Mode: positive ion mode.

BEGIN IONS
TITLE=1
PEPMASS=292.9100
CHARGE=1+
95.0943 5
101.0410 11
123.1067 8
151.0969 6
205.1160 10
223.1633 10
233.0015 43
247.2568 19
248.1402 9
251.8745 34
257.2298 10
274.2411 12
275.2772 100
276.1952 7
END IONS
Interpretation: Reads as inorganic or metal-containing ion. A better scan would help confirm this. Eluted at 53 s.

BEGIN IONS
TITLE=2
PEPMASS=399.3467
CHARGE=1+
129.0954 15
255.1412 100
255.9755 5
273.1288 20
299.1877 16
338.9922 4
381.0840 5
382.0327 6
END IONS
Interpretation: The ion is C24H47O4+. A better scan would help confirm this. Much of the strong signal is not assigned to this ion. Eluted at 60 s.

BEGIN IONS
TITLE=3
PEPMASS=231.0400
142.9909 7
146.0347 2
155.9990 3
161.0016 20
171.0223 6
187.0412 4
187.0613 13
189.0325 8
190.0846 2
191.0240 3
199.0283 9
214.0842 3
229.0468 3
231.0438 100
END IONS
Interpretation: Likely formula C8H10N2O4S ([M+H]+, ion C8H11N2O4S+). Eluted at 61 s.
Fragment ions: 231.0438: C8H11N2O4S+ precursor; 189.0325: C6H9N2O3S+ (loss of C2H2O); 171.0223: C6H7N2O2S+ (loss of C2H4O2); 161.0016: C4H5N2O3S+ (loss of C4H6O); 155.9990: C5H4N2O2S+•; 142.9909: C4H3N2O2S+ (loss of C4H8O2)

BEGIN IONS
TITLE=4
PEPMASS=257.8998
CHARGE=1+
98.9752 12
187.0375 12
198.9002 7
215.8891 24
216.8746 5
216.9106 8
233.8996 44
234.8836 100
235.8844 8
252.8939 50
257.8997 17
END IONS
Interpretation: Reads as inorganic or metal-containing ion. Eluted at 75 s.

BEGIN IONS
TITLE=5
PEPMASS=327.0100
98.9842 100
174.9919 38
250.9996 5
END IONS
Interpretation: Best ion formula, uncertain: C9H19Cl3O4P+. Eluted at 76 s.
Possible structures for C9H18Cl3O4P [M+H]+ (probability): Tris(2-chloropropyl) phosphate, CC(Cl)COP(=O)(OCC(C)Cl)OCC(C)Cl: 0.39; Tris(1-chloro-2-propyl)phosphate, CC(CCl)OP(=O)(OC(C)CCl)OC(C)CCl: 0.17; bis(1-chloropropan-2-yl) 2-chloropropyl phosphate, CC(Cl)COP(=O)(OC(C)CCl)OC(C)CCl: 0.06; 1-chloropropan-2-yl bis(2-chloropropyl) phosphate, CC(Cl)COP(=O)(OCC(C)Cl)OC(C)CCl: 0.04; Tris(3-chloropropyl) phosphate, O=P(OCCCCl)(OCCCCl)OCCCCl: 0.04; not listed: 0.30

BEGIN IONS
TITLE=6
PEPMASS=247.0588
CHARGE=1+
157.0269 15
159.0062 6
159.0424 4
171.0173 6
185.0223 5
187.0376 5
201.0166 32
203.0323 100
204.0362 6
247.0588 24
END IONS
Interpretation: Mass differences fit C2H6O to 201.0166. Candidate ion formulas, none certain: C7H12N4O4P+ (score 0.49, explains 88%). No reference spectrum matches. Eluted at 91 s.

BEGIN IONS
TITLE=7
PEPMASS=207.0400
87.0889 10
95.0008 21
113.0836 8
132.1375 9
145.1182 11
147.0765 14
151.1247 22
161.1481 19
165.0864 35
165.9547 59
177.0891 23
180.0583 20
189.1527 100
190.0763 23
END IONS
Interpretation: No formula scored well. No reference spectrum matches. Eluted at 97 s.

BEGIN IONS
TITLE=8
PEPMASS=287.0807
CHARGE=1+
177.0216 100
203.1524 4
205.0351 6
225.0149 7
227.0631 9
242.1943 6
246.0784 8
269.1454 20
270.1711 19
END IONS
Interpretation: Candidate ion formulas, none certain: C18H11N2O2+ (score 0.16, explains 31%). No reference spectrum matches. Eluted at 111 s.

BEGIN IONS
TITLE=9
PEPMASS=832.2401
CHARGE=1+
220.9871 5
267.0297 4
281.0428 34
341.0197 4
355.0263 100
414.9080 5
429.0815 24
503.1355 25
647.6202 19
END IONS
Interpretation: Reads as siloxane background ion. A better scan would help confirm this. Eluted at 117 s.

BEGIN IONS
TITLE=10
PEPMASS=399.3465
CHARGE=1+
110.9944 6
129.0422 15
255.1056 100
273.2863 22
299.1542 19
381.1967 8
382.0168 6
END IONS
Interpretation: The ion is C24H47O4+. A better scan would help confirm this. Much of the strong signal is not assigned to this ion. Eluted at 124 s.

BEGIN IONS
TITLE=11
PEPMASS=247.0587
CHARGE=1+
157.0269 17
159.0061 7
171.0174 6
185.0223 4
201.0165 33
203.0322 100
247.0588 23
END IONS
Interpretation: Best ion formula, uncertain: C6H16O8P+. A better scan would help confirm this. Eluted at 155 s.
Possible structures for C6H15O8P [M+H]+ (probability): glycero-3-phospho-(1'-glycerol), O=P(O)(OCC(O)CO)OCC(O)CO: 0.38; not listed: 0.62
Fragment ions: 247.0588: C6H16O8P+ precursor; 203.0322: C4H12O7P+ (loss of C2H4O); 201.0165: C4H10O7P+ (loss of C2H6O); 159.0061: C2H8O6P+ (loss of C4H8O2); 157.0269: C3H10O5P+ (loss of C3H6O3)

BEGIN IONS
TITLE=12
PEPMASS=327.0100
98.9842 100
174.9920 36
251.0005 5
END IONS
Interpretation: Best ion formula, uncertain: C9H19Cl3O4P+. Eluted at 162 s.
Possible structures for C9H18Cl3O4P [M+H]+ (probability): Tris(2-chloropropyl) phosphate, CC(Cl)COP(=O)(OCC(C)Cl)OCC(C)Cl: 0.39; Tris(1-chloro-2-propyl)phosphate, CC(CCl)OP(=O)(OC(C)CCl)OC(C)CCl: 0.17; bis(1-chloropropan-2-yl) 2-chloropropyl phosphate, CC(Cl)COP(=O)(OC(C)CCl)OC(C)CCl: 0.06; 1-chloropropan-2-yl bis(2-chloropropyl) phosphate, CC(Cl)COP(=O)(OCC(C)Cl)OC(C)CCl: 0.04; Tris(3-chloropropyl) phosphate, O=P(OCCCCl)(OCCCCl)OCCCCl: 0.04; not listed: 0.30

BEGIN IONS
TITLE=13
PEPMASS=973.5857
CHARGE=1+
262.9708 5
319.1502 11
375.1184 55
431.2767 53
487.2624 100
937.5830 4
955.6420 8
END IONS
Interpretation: Best ion formula, uncertain: C58H87O8P2+. Another ion of the same compound would help confirm this. Eluted at 182 s.

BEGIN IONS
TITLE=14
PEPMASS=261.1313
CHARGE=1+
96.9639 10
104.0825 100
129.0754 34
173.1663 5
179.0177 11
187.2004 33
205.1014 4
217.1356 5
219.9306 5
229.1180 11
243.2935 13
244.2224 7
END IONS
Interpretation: Best ion formula, uncertain: C10H22NaO6+. Another ion of the same compound would help confirm this. Eluted at 203 s.

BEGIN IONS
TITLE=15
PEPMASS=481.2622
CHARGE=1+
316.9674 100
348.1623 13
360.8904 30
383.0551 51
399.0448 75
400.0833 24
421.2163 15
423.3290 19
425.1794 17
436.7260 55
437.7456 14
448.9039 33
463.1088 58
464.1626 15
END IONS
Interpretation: Best ion formula, uncertain: C20H42NaO11+. Another ion of the same compound would help confirm this. Much of the strong signal is not assigned to this ion. Eluted at 205 s.

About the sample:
Organism: Mus musculus
MS platform: LTQ Orbitrap Velos
Study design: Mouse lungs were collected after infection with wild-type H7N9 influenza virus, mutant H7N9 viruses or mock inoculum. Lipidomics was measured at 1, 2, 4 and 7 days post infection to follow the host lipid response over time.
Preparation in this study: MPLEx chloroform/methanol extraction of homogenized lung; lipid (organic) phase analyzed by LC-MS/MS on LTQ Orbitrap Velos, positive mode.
Material: lung
Time: 2 days
Method: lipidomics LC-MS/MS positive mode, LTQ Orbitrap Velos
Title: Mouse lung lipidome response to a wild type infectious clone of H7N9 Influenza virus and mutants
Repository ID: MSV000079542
